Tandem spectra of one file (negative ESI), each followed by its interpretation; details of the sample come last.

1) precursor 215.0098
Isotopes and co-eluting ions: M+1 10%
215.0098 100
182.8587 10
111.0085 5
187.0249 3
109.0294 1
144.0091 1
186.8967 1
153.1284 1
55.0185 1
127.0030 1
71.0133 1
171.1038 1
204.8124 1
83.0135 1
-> Ion formula probably C10H3N2O4-. Retention time: 732 s. Energy setting: 30.

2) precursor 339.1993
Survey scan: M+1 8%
339.1996 100 precursor
183.0119 8 C8H7O3S-
99.8513 2
102.9851 2 C3H3O2S-
-> Ion formula probably C19H31O3S-. Estimated probability 0.53. Retention time: 888 s. Energy setting: 30.
Chance of each structure for C19H32O3S [M-H]-: 4-tridecan-3-ylbenzenesulfonic acid, CCCCCCCCCCC(CC)c1ccc(S(=O)(=O)O)cc1 (0.10) | something else (0.90)

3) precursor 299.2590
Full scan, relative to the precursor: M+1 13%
59.0134 100 C2H3O2-
299.2589 80 precursor
78.9163 7
82.0635 7
-> C18H35O3-; most likely C18H36O3 as [M-H]-. No structure assigned. Estimated probability 0.85. Retention time: 532 s. Energy setting: 30.
Chance of each structure for C18H36O3 [M-H]-: 3-hydroxyoctadecanoate, CCCCCCCCCCCCCCCC(O)CC(=O)O (0.35) | 3-hydroxy-12,14-dimethylhexadecanoic acid, CCC(C)CC(C)CCCCCCCCC(O)CC(=O)O (0.04) | something else (0.61)

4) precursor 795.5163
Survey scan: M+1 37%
255.2327 100 C16H31O2-
279.2339 66
305.2483 50 C20H33O2-
494.6710 25
783.5255 24
532.1478 23
-> C44H76O10P-; most likely C44H77O10P as [M-H]-. No structure assigned. Estimated probability 0.72. Retention time: 858 s. Energy setting: 30.

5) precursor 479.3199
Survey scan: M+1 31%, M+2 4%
479.3211 100 precursor
96.9600 56 HO4S-
87.9837 4
244.1741 3
109.1374 3
97.0819 3
171.2160 3
-> [M-H]- of C28H48O4S; a weak lead is CC(C)C(C)CCC(C)C1CCC2C3CC=C4CC(OS(=O)(=O)O)CCC4(C)C3CCC12C or something close to it. Likely class: Steroids and steroid derivatives. Estimated probability 0.59. Retention time: 592 s. Energy setting: 30.
Chance of each structure for C28H48O4S [M-H]-: CC(C)C(C)CCC(C)C1CCC2C3CC=C4CC(OS(=O)(=O)O)CCC4(C)C3CCC12C (0.16) | C=C(CCC(C)C1CCC2C3CCC4CC(OS(=O)(=O)O)CCC4(C)C3CCC12C)C(C)C (0.06) | something else (0.78)

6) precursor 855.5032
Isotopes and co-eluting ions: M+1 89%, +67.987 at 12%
255.2324 100 C16H31O2-
241.0108 84 C6H10O8P-
855.4964 47 precursor
78.9586 44 O3P-
553.2739 30
528.5972 28
54.9098 16
-> Likely the lipid PI 36:5 (C45H77O13P, [M-H]-). Estimated probability 0.81. Retention time: 772 s. Energy setting: 30.

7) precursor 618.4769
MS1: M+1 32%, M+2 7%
618.4766 100 precursor
350.2370 44 C17H36NO4S-
392.2476 12 C19H38NO5S-
347.2080 3
172.0716 2
306.2209 2
145.8251 2
173.8850 2
69.9982 2
51.0490 2
-> C34H68NO6S-; most likely C34H69NO6S as [M-H]-. No structure assigned. Likely class: Fatty Acyls. Estimated probability 0.72. Retention time: 771 s. Energy setting: 30.
Chance of each structure for C34H69NO6S [M-H]-: Sulfobacin A, CC(C)CCCCCCCCCCCC(O)CC(=O)NC(CS(=O)(=O)O)C(O)CCCCCCCCCCCC(C)C (0.42) | CCCCCCCCCCCCCCCC(O)C(=O)NC(CS(=O)(=O)O)C(O)CCCCCCCCCCCCCC (0.11) | something else (0.47)

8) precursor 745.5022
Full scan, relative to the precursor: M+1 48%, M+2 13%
279.2327 100 C18H31O2-
255.2329 92 C16H31O2-
253.2171 33 C16H29O2-
281.2486 32 C18H33O2-
745.5015 25 precursor
-> Ion formula probably C40H74O10P-. Retention time: 827 s. Energy setting: 30.

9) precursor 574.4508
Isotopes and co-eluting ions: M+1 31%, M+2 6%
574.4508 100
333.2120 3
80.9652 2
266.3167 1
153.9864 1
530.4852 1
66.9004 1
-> Ion formula C32H64NO5S-; adduct and structure open. Retention time: 775 s. Energy setting: 30.

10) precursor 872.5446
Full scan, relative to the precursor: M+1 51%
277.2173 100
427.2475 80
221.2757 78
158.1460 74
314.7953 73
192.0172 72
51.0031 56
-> Likely the lipid PC 40:9 (C48H78NO8P, [M+HCOO]-). Some main peaks are unassigned, so the spectrum may be mixed. Retention time: 769 s. Energy setting: 30.

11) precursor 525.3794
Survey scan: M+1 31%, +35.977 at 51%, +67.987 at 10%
125.0971 100 C8H13O-
281.2484 93 C18H33O2-
187.0978 47 C9H15O4-
261.1331 20
243.1241 7 C12H19O5-
525.3759 6 precursor
428.4553 6
407.8492 5
362.7934 5
115.8585 4
-> Ion formula probably C30H53O7-. Retention time: 536 s. Energy setting: 30.

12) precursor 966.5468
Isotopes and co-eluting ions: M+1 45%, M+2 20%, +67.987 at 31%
112.9857 100 C2H2NaO4-
245.2699 10
504.6995 9
400.7291 9
517.0309 9
238.1724 8
441.4858 8
273.1754 7
-> Ion formula probably C52H82NNaO12P-. Another ion of the same compound would help confirm this. Estimated probability 0.51. Retention time: 819 s. Energy setting: 30.

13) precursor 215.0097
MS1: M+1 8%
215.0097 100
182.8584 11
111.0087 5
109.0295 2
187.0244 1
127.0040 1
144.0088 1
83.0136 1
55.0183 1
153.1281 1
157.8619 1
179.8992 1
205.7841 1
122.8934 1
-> Ion formula probably C10H3N2O4-. Retention time: 806 s. Energy setting: 30.

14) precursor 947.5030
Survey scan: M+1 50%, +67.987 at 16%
152.9958 100
78.9590 9 O3P-
181.1756 8
499.1324 8
394.7220 8
577.8244 7
869.5352 7
182.8374 6
197.7797 6
70.9363 6
75.9684 6
170.9657 6
58.8902 5
58.0647 5
-> C45H82NaO15P2-; most likely C45H84O15P2 as [M+Na-2H]-. No structure assigned. Likely class: Glycerophospholipids. Another ion of the same compound would help confirm this. Estimated probability 0.86. Retention time: 625 s. Energy setting: 30.

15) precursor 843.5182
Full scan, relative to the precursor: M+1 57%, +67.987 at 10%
303.2327 100 C20H31O2-
329.2481 48 C22H33O2-
378.0634 14
780.0668 12
704.4611 12 C37H69O10P-•
121.9623 11
-> C48H76O10P-; most likely C48H77O10P as [M-H]-. No structure assigned. Likely class: Glycerophospholipids. Estimated probability 0.84. Retention time: 744 s. Energy setting: 30.

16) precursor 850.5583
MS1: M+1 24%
279.2330 100 C18H31O2-
303.2324 88 C20H31O2-
791.8055 22
333.2542 17
95.0420 16
79.8946 14
-> Likely the lipid PC 38:6 (C46H80NO8P, [M+HCOO]-). Estimated probability 0.72. Retention time: 863 s. Energy setting: 30.

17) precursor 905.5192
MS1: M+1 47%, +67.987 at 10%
279.2324 100 C18H31O2-
241.0110 11 C6H10O8P-
905.5223 9 precursor
769.5024 8 C42H74O10P-
284.3222 6
622.6052 6
-> C49H78O13P-; most likely C49H79O13P as [M-H]-. No structure assigned. Estimated probability 0.78. Retention time: 735 s. Energy setting: 30.

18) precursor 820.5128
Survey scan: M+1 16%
255.2328 100 C16H31O2-
152.9951 26 C3H6O5P-
73.0440 11
76.9185 10
81.8811 10
-> A weak lead: PE 38:7, C43H72NO8P, [M+CH3COO]-. Another ion of the same compound would help confirm this. Estimated probability 0.68. Retention time: 863 s. Energy setting: 30.

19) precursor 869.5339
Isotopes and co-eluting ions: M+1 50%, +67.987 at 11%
331.2636 100 C22H35O2-
329.2485 19 C22H33O2-
714.7714 19
323.9977 18
385.8481 17
459.2658 15 C27H40O4P-
-> Ion formula probably C50H78O10P-. Retention time: 758 s. Energy setting: 30.

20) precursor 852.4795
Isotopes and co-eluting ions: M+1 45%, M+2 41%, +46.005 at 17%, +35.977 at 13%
152.9957 100
303.2332 60 C20H31O2-
852.4708 22 precursor
78.9589 22 O3P-
474.1379 16
301.6909 16
579.1992 15
402.7105 15
106.8623 15
525.2523 14
149.0007 14
62.9859 11 C2NaO-
94.0454 11
-> Likely the lipid PS 40:8 (C46H74NO10P, [M+Na-2H]-). Another ion of the same compound would help confirm this. Estimated probability 0.88. Retention time: 752 s. Energy setting: 30.

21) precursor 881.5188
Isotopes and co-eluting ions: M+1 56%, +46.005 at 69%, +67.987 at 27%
279.2333 100 C18H31O2-
241.0114 42 C6H10O8P-
881.5098 36 precursor
281.2484 35 C18H33O2-
78.9589 28 O3P-
342.7929 22
717.4990 22 C46H70O4P-
152.9963 22 C3H6O5P-
450.0387 22
622.9130 21
246.9213 20
85.0674 20
259.0169 19 C13H8O4P-
366.8307 18
-> C47H78O13P-; most likely C47H79O13P as [M-H]-. No structure assigned. Likely class: Glycerophospholipids. Estimated probability 0.75. Retention time: 789 s. Energy setting: 30.

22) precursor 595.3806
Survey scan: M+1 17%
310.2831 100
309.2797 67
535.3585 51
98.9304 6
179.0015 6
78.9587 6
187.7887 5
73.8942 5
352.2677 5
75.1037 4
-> Ion formula C29H57NO9P-; adduct and structure open. The selected precursor is its M+1 isotope peak. Retention time: 459 s. Energy setting: 30.

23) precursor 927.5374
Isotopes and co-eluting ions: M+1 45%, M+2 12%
152.9958 100 C3H6O5P-
281.2484 7 C18H33O2-
78.9586 7 O3P-
435.2494 7
927.5423 5 precursor
-> [M-H]- of C45H86O15P2; a weak lead is CCCCCCCCC=CCCCCCCCC(=O)OCC(O)COP(=O)(O)OCC(O)COP(=O)(O)OCC(O)COC(=O)CCCCCCCC=CCCCCCCCC or something close to it. Estimated probability 0.53. Retention time: 721 s. Energy setting: 30.
Chance of each structure for C45H86O15P2 [M-H]-: CCCCCCCCC=CCCCCCCCC(=O)OCC(O)COP(=O)(O)OCC(O)COP(=O)(O)OCC(O)COC(=O)CCCCCCCC=CCCCCCCCC (0.53) | something else (0.47)

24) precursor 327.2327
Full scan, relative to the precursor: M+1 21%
327.2327 100 precursor
283.2425 52 C21H31-
59.0134 47 C2H3O2-
229.1954 14 C17H25-
156.1801 10
229.1344 10
-> A weak lead: FA 22:6, C22H32O2, [M-H]-. Estimated probability 0.53. Retention time: 482 s. Energy setting: 30.

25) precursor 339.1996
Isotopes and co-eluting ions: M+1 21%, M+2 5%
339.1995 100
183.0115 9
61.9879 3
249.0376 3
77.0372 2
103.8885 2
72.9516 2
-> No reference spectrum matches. Candidate ion formulas, none certain: C19H31O3S- 0.22. Retention time: 561 s. Energy setting: 30.

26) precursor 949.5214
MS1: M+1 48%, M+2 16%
152.9957 100 C3H6O5P-
78.9587 13 O3P-
433.2381 6 C28H33O4-
-> C47H83O15P2-; most likely C47H84O15P2 as [M-H]-. No structure assigned. Likely class: Glycerophospholipids. Estimated probability 0.72. Retention time: 578 s. Energy setting: 30.

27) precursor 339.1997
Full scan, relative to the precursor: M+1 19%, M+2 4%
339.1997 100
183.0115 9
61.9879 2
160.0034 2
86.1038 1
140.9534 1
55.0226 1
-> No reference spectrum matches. Candidate ion formulas, none certain: C19H31O3S- 0.37. Retention time: 620 s. Energy setting: 30.

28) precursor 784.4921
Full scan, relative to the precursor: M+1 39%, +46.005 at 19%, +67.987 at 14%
277.2171 100 C18H29O2-
327.2321 68 C22H31O2-
419.8584 18
199.8437 17
312.8795 17
340.9013 16
419.9297 16
121.0277 15
80.9554 14
-> Likely the lipid PE 40:9 (C45H72NO8P, [M-H]-). Estimated probability 0.89. Retention time: 801 s. Energy setting: 30.

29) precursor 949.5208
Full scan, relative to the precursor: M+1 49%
78.9591 100 O3P-
152.9959 84 C3H6O5P-
171.0064 83 C3H8O6P-
279.2331 66 C18H31O2-
305.2484 22 C20H33O2-
770.6376 18
940.1098 17
729.4879 16 C43H70O7P-
531.4698 15
864.9864 15
172.8070 14
73.0602 13
63.9200 11
-> Ion formula probably C47H83O15P2-. Likely class: Glycerophospholipids. Estimated probability 0.83. Retention time: 719 s. Energy setting: 30.

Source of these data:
Instrument: Thermo Q Exactive Orbitrap
Sample metadata: method: negative mode; run type: pooled QC; sample source: Heart; chromatography: Reversed phase; Imtakt Cadenza CD-C18 (150 x 2.1mm, 3um); genotype: CHCHD10 S55L Het
Dataset: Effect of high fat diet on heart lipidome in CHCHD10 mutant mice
